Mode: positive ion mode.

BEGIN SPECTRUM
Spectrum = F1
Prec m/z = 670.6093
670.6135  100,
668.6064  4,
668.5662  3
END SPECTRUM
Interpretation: Composition C42H81NNaO3+; not identified further. This ion alone may not settle the call. Eluted at 10.9 min.

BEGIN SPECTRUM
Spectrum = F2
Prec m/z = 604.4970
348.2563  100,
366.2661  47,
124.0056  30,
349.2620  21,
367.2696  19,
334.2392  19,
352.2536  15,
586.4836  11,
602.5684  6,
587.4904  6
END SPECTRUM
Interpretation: [M+H]+ of C34H69NO5S; a weak lead is 3-hydroxy-2-(undecanoylamino)tricosane-1-sulfonic acid, CCCCCCCCCCCCCCCCCCCCC(O)C(CS(=O)(=O)O)NC(=O)CCCCCCCCCC or something close to it. Likely class: Fatty Acyls. Eluted at 9.4 min.
Peak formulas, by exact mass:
  m/z 124.0056 C2H6NO3S+
  m/z 334.2392 C17H36NO3S+
  m/z 348.2563 C18H38NO3S+
  m/z 366.2661 C18H40NO4S+
  m/z 586.4836 C34H68NO4S+ loss of H2O

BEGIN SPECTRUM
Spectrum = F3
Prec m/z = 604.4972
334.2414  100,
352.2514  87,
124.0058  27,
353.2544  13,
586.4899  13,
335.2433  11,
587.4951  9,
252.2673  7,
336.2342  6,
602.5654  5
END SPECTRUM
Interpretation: Ion C34H70NO5S+, likely [M+H]+ of C34H69NO5S; structure open. Likely class: Fatty Acyls. Eluted at 8.4 min.
Peak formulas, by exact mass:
  m/z 124.0058 C2H6NO3S+
  m/z 252.2673 C17H34N+
  m/z 334.2414 C17H36NO3S+
  m/z 352.2514 C17H38NO4S+
Possible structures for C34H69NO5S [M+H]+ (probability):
  0.18 2-(heptadecanoylamino)-3-hydroxyheptadecane-1-sulfonic acid, CCCCCCCCCCCCCCCCC(=O)NC(CS(=O)(=O)O)C(O)CCCCCCCCCCCCCC
  0.82 something else

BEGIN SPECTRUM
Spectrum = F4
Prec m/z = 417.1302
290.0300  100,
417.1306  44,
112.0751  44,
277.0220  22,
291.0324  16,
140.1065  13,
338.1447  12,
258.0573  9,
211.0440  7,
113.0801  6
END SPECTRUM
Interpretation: [M+H]+ of C21H24N2O3S2; best candidate, uncertain: CN1C(=O)CCCC1CCN1c2ccccc2Sc2ccc(S(C)(=O)=O)cc21. Likely class: Benzothiazines. Eluted at 5.2 min.
Peak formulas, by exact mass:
  m/z 112.0751 C6H10NO+
  m/z 140.1065 C8H14NO+
  m/z 258.0573 C14H12NO2S+
  m/z 277.0220 C13H11NO2S2+•
  m/z 290.0300 C14H12NO2S2+
  m/z 338.1447 C20H22N2OS+•
  m/z 417.1306 C21H25N2O3S2+ precursor
Possible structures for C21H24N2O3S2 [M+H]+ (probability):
  0.52 CN1C(=O)CCCC1CCN1c2ccccc2Sc2ccc(S(C)(=O)=O)cc21
  0.48 something else

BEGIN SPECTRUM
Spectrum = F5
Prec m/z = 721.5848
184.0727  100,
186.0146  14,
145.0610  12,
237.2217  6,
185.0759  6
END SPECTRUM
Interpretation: Tentative composition C39H82N2O7P+. Likely class: Glycerophospholipids. Eluted at 8.8 min.
Peak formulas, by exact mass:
  m/z 145.0610 C5H9N2O3+
  m/z 184.0727 C5H15NO4P+
  m/z 237.2217 C16H29O+

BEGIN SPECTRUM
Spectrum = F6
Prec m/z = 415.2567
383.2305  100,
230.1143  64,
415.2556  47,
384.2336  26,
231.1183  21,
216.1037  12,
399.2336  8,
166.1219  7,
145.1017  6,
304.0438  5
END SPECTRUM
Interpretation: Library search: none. No formula scored well. Mass differences fit CH4O to 383.2305. Small ions: 145.1017 C11H13+. Eluted at 5.0 min.

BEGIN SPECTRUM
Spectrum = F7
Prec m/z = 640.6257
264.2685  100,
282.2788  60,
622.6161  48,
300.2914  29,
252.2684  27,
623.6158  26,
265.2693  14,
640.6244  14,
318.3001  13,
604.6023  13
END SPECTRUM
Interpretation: A weak lead: Cer 40:0;O3, C40H81NO4, [M+H]+. This scan alone may not settle the call. Eluted at 9.9 min.
Peak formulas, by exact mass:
  m/z 252.2684 C17H34N+
  m/z 264.2685 C18H34N+
  m/z 282.2788 C18H36NO+
  m/z 318.3001 C18H40NO3+
  m/z 604.6023 C40H78NO2+ loss of 2 H2O
  m/z 640.6244 C40H82NO4+ precursor

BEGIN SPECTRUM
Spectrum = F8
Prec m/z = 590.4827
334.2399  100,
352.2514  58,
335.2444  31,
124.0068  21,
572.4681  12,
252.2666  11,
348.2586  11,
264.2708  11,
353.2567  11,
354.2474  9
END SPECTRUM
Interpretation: Ion C33H68NO5S+, likely [M+H]+ of C33H67NO5S; structure open. Likely class: Fatty Acyls. This scan alone may not settle the call. Eluted at 7.3 min.
Peak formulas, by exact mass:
  m/z 124.0068 C2H6NO3S+
  m/z 334.2399 C17H36NO3S+
  m/z 352.2514 C17H38NO4S+
  m/z 572.4681 C33H66NO4S+ loss of H2O
Possible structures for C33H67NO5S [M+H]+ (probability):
  0.17 2-(hexadecanoylamino)-3-hydroxyheptadecane-1-sulfonic acid, CCCCCCCCCCCCCCCC(=O)NC(CS(=O)(=O)O)C(O)CCCCCCCCCCCCCC
  0.83 something else

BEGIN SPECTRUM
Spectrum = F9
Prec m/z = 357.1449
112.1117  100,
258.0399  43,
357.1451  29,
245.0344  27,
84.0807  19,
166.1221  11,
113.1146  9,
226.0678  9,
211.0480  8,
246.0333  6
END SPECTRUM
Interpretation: [M+H]+ of C20H24N2S2; best candidate, uncertain: 2-methylsulfanyl-10-(2-piperidin-2-ylethyl)phenothiazine, CSc1ccc2c(c1)N(CCC1CCCCN1)c1ccccc1S2. Likely class: Benzothiazines. Eluted at 5.0 min.
Peak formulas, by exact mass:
  m/z 84.0807 C5H10N+
  m/z 112.1117 C7H14N+
  m/z 226.0678 C14H12NS+
  m/z 258.0399 C14H12NS2+ loss of C6H13N
  m/z 357.1451 C20H25N2S2+ precursor
Possible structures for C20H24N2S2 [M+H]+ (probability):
  0.54 2-methylsulfanyl-10-(2-piperidin-2-ylethyl)phenothiazine, CSc1ccc2c(c1)N(CCC1CCCCN1)c1ccccc1S2
  0.08 CSc1ccc2c(c1)N(CC1CCCCN1C)c1ccccc1S2
  0.04 CSc1ccc2c(c1)Sc1ccccc1N2CC1CCCN(C)C1
  0.34 something else

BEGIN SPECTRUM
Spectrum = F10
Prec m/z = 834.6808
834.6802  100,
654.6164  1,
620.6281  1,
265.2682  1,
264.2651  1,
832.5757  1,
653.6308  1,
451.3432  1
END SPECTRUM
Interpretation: Probably HexCer 42:1;O2, C48H93NO8, as [M+Na]+. This ion alone may not settle the call. Eluted at 10.2 min.
Peak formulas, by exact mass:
  m/z 264.2651 C16H35NNa+
  m/z 654.6164 C42H81NNaO2+
  m/z 834.6802 C48H93NNaO8+ precursor

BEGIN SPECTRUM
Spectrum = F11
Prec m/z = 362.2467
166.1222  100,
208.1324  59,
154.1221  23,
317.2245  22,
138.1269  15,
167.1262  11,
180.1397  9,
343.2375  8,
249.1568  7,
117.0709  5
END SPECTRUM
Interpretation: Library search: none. No formula scored well. Mass differences fit CH3NO to 317.2245. Small ions: 138.1269 C9H16N+. Eluted at 5.0 min.

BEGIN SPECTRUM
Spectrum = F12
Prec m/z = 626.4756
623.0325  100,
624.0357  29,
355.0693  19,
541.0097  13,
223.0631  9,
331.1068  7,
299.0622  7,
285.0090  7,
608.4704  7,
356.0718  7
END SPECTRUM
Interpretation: Tentative composition C34H69NNaO5S+. This ion alone may not settle the call. Some main peaks are unassigned, so the spectrum may be mixed. Eluted at 8.8 min.

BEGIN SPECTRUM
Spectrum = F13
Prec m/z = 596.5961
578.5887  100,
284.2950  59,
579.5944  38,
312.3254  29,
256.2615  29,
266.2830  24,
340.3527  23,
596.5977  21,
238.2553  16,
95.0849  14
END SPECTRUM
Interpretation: A weak lead: Cer 38:0;O2, C38H77NO3, [M+H]+. Eluted at 10.0 min.
Peak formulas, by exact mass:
  m/z 95.0849 C7H11+
  m/z 266.2830 C18H36N+
  m/z 284.2950 C18H38NO+
  m/z 312.3254 C20H42NO+
  m/z 578.5887 C38H76NO2+ loss of H2O
  m/z 596.5977 C38H78NO3+ precursor

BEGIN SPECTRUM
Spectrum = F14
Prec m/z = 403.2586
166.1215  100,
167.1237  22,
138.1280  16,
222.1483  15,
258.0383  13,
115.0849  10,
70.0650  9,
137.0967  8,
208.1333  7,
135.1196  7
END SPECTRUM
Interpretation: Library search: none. No formula scored well. Small ions: 138.1280 C9H16N+, 70.0650 C4H8N+. Eluted at 5.8 min.

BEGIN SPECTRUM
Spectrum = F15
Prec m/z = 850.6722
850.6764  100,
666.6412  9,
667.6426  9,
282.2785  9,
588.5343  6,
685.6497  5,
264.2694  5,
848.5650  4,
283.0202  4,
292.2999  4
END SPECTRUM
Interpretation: Probably HexCer 42:1;O3, C48H93NO9, as [M+Na]+. This ion alone may not settle the call. Eluted at 9.5 min.
Peak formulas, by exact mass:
  m/z 264.2694 C18H34N+
  m/z 282.2785 C18H36NO+
  m/z 292.2999 C20H38N+
  m/z 666.6412 C42H84NO4+
  m/z 685.6497 C46H85O3+
  m/z 850.6764 C48H93NNaO9+ precursor

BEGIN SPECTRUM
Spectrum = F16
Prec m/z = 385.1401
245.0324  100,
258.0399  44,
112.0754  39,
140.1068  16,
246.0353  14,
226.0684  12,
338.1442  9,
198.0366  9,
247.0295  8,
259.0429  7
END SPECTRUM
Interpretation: [M+H]+ of C21H24N2OS2; a weak lead is CSc1ccc2c(c1)N(CCC1CCCC(=O)N1C)c1ccccc1S2 or something close to it. Likely class: Benzothiazines. Eluted at 6.3 min.
Peak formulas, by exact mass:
  m/z 112.0754 C6H10NO+
  m/z 140.1068 C8H14NO+
  m/z 198.0366 C12H8NS+
  m/z 226.0684 C14H12NS+
  m/z 245.0324 C13H11NS2+•
  m/z 258.0399 C14H12NS2+
Possible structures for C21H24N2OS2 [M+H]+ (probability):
  0.40 CSc1ccc2c(c1)N(CCC1CCCC(=O)N1C)c1ccccc1S2
  0.12 CSc1ccc2c(c1)N(CCC1CCCCN1C=O)c1ccccc1S2
  0.48 something else

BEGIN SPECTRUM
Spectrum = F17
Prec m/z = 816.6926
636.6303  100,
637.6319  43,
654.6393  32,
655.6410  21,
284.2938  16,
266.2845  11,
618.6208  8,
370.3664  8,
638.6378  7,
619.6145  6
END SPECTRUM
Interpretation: Ion C47H94NO9+, likely [M+H]+ of C47H93NO9; structure open. Likely class: Sphingolipids. Eluted at 9.6 min.
Peak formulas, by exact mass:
  m/z 266.2845 C18H36N+
  m/z 284.2938 C18H38NO+
  m/z 370.3664 C23H48NO2+
  m/z 619.6145 C45H79+
  m/z 636.6303 C41H82NO3+
  m/z 654.6393 C41H84NO4+
  m/z 655.6410 C45H83O2+

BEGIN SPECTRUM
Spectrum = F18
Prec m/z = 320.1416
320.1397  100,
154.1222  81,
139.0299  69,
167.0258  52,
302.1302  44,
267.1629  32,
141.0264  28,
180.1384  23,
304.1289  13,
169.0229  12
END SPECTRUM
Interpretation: Tentative composition C18H23ClNO2+. Eluted at 6.2 min.
Peak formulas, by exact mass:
  m/z 139.0299 C8H8Cl+
  m/z 154.1222 C9H16NO+
  m/z 167.0258 C9H8ClO+
  m/z 180.1384 C11H18NO+
  m/z 302.1302 C18H21ClNO+ loss of H2O
  m/z 320.1397 C18H23ClNO2+ precursor

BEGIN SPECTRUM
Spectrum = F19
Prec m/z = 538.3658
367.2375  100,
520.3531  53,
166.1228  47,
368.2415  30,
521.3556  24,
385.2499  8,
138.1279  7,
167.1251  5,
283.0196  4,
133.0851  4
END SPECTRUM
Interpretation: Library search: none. No formula scored well. Mass differences fit H2O to 520.3531. Small ions: 166.1228 C10H16NO+, 138.1279 C9H16N+. Eluted at 6.5 min.

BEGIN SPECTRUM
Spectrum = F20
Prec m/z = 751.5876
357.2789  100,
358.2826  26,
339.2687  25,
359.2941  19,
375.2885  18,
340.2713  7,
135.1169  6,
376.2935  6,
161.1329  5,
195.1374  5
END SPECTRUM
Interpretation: [M+H]+ of C48H78O6; a weak lead is CC(CCC(=O)O)C1CCC2C3CCC4CC(OC(=O)CCC(C)C5CCC6C7CCC8CC(O)CCC8(C)C7CC(O)C56C)CCC4(C)C3CCC12C or something close to it. Likely class: Steroids and steroid derivatives. Eluted at 7.0 min.
Peak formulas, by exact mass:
  m/z 135.1169 C10H15+
  m/z 161.1329 C12H17+
  m/z 195.1374 C12H19O2+
  m/z 339.2687 C24H35O+
  m/z 357.2789 C24H37O2+
  m/z 359.2941 C24H39O2+
  m/z 375.2885 C24H39O3+
Possible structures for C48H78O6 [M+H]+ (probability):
  0.12 CC(CCC(=O)O)C1CCC2C3CCC4CC(OC(=O)CCC(C)C5CCC6C7CC(O)C8CC(O)CCC8(C)C7CCC56C)CCC4(C)C3CCC12C
  0.09 CC(CCC(=O)OC1CCC2(C)C(CCC3C2CC(O)C2(C)C(C(C)CCC(=O)O)CCC32)C1)C1CCC2C3CCC4CC(O)CCC4(C)C3CCC12C
  0.08 CC(CCC(=O)O)C1CCC2C3CCC4CC(OC(=O)CCC(C)C5CCC6C7CCC8CC(O)CCC8(C)C7CC(O)C56C)CCC4(C)C3CCC12C
  0.06 CC(CCC(=O)OC1CCC2(C)C(C1)CC(O)C1C2CCC2(C)C(C(C)CCC(=O)O)CCC12)C1CCC2C3CCC4CC(O)CCC4(C)C3CCC12C (in silico)
  0.05 CC(CCC(=O)O)C1CCC2C3CCC4CC(OC(=O)CCC(C)C5CCC6C7C(O)CC8CC(O)CCC8(C)C7CCC56C)CCC4(C)C3CCC12C
  0.60 something else

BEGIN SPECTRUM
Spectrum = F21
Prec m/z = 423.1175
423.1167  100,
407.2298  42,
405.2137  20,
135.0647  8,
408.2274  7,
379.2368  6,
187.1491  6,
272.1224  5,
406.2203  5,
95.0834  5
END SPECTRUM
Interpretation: Composition C21H24N2NaO2S2+; not identified further. This ion alone may not settle the call. Eluted at 5.4 min.

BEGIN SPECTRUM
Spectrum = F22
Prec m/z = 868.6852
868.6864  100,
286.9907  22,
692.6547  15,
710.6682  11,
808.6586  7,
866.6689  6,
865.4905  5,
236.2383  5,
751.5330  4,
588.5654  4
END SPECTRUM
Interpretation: Composition C48H95NNaO10+; not identified further. This ion alone may not settle the call. Eluted at 8.6 min.

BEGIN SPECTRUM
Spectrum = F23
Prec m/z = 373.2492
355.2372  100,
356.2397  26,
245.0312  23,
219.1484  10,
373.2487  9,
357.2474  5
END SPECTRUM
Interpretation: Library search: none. Formula candidates: C22H33N2O3+ (score 0.80, explains 55%). Top candidate: [M+H]+ of C22H32N2O3. If C22H33N2O3+: peaks explained: 355.2372 C22H31N2O2+, 219.1484 C13H19N2O+. Mass differences fit H2O to 355.2372. Eluted at 6.1 min.

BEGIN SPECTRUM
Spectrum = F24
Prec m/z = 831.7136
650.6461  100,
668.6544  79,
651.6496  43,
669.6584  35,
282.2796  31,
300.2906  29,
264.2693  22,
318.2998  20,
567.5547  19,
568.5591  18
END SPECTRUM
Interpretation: Probably HexCer 42:0;O3, C48H95NO9, as [M+H]+. What was isolated is the M+1 isotope of that ion. Eluted at 9.0 min.

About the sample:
Organism: Homo sapiens
Mass spectrometer: maXis
Preparation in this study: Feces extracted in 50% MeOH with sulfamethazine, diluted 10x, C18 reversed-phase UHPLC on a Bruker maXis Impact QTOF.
Material: feces
Clinical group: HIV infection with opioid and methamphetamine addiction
Treatment: with buffer
Method: C18 RP-UHPLC, Bruker maXis Impact
Extract: 50% methanol
Title: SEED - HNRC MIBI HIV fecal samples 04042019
Keywords: CMI, SEED, HIV, fecal, Human
MassIVE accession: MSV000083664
